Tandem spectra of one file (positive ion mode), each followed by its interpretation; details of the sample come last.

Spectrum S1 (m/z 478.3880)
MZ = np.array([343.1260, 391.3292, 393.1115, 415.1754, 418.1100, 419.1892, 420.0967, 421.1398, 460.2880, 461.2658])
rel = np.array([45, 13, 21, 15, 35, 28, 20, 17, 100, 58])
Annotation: Best ion formula, uncertain: C29H52NO4+. Some main peaks are unassigned, so the spectrum may be mixed. Observed at 32.2 min.

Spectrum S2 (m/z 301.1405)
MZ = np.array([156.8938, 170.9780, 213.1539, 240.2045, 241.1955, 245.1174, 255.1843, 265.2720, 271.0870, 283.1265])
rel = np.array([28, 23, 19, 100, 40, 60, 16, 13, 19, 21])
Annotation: Best ion formula, uncertain: C16H22NaO4+. This scan alone may not settle the call. Some main peaks are unassigned, so the spectrum may be mixed. Observed at 32.3 min.

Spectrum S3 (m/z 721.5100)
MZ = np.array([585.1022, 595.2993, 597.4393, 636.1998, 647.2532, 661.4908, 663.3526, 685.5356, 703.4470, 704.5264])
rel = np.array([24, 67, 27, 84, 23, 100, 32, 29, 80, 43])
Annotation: Mass differences fit HCl to 685.5356, C2H4O2 to 661.4908. Observed at 32.3 min.

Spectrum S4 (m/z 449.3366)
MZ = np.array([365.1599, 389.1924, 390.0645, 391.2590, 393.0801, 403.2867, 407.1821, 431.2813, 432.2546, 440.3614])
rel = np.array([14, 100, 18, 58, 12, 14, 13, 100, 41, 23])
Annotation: Best ion formula, uncertain: C26H45N2O4+. This scan alone may not settle the call. Some main peaks are unassigned, so the spectrum may be mixed. Observed at 32.4 min.

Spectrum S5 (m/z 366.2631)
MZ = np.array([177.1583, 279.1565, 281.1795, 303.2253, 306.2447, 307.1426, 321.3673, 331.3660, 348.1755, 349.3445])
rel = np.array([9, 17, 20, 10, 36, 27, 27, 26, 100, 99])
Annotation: Best ion formula, uncertain: C21H36NO4+. This scan alone may not settle the call. Some main peaks are unassigned, so the spectrum may be mixed. Observed at 32.5 min.

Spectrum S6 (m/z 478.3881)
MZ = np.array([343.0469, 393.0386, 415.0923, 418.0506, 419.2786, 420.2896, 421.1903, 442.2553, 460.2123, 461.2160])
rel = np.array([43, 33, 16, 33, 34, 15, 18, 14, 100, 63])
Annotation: Best ion formula, uncertain: C29H52NO4+. Some main peaks are unassigned, so the spectrum may be mixed. Observed at 32.6 min.

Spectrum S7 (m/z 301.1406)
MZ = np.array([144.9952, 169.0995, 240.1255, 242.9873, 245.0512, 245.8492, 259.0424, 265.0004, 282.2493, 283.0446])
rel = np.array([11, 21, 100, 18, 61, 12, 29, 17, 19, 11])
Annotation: Best ion formula, uncertain: C16H22NaO4+. This scan alone may not settle the call. Some main peaks are unassigned, so the spectrum may be mixed. Observed at 32.6 min.

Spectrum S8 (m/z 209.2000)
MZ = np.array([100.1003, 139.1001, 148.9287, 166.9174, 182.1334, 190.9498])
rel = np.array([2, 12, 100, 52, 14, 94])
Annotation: Reads as siloxane background ion. This scan alone may not settle the call. Observed at 32.7 min.

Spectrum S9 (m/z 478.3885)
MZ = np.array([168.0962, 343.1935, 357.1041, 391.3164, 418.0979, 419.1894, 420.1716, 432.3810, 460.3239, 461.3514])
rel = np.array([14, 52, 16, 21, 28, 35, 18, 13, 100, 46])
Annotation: Best ion formula, uncertain: C29H52NO4+. Some main peaks are unassigned, so the spectrum may be mixed. Observed at 33.2 min.

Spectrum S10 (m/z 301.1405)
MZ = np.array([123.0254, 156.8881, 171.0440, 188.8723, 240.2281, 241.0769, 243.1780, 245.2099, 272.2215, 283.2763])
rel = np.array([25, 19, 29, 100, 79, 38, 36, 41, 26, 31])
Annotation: Best ion formula, uncertain: C16H22NaO4+. This scan alone may not settle the call. Some main peaks are unassigned, so the spectrum may be mixed. Observed at 33.2 min.

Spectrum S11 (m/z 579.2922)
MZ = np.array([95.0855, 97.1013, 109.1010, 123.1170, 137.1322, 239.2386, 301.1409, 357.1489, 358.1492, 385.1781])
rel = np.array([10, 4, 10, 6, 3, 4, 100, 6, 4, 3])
annotation = ["C7H11+", "C7H13+", "C8H13+", "C9H15+", "", "", "C16H22NaO4+", "", "", ""]
Annotation: Best ion formula, uncertain: C32H44NaO8+. Observed at 33.3 min.

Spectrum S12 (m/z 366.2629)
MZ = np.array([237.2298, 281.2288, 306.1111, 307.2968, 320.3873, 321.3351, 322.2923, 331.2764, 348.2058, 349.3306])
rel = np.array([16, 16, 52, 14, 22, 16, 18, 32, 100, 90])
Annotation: Best ion formula, uncertain: C21H36NO4+. This scan alone may not settle the call. Some main peaks are unassigned, so the spectrum may be mixed. Observed at 33.4 min.

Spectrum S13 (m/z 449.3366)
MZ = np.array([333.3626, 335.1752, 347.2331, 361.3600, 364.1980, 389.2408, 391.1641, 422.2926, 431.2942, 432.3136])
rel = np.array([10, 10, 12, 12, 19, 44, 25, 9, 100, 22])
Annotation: Best ion formula, uncertain: C26H45N2O4+. Some main peaks are unassigned, so the spectrum may be mixed. Observed at 33.5 min.

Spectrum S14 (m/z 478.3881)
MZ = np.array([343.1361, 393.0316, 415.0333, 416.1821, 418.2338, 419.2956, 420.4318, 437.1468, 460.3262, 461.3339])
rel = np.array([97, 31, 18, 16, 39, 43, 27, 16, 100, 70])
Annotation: Best ion formula, uncertain: C29H52NO4+. This scan alone may not settle the call. Some main peaks are unassigned, so the spectrum may be mixed. Observed at 33.5 min.

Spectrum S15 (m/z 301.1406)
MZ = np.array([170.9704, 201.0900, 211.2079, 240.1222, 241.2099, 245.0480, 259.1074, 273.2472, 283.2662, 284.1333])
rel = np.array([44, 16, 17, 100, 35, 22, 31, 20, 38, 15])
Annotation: Best ion formula, uncertain: C16H22NaO4+. This scan alone may not settle the call. Some main peaks are unassigned, so the spectrum may be mixed. Observed at 33.5 min.

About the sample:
Sample origin: Homo sapiens
Instrument: LTQ Velos ETD
Preparation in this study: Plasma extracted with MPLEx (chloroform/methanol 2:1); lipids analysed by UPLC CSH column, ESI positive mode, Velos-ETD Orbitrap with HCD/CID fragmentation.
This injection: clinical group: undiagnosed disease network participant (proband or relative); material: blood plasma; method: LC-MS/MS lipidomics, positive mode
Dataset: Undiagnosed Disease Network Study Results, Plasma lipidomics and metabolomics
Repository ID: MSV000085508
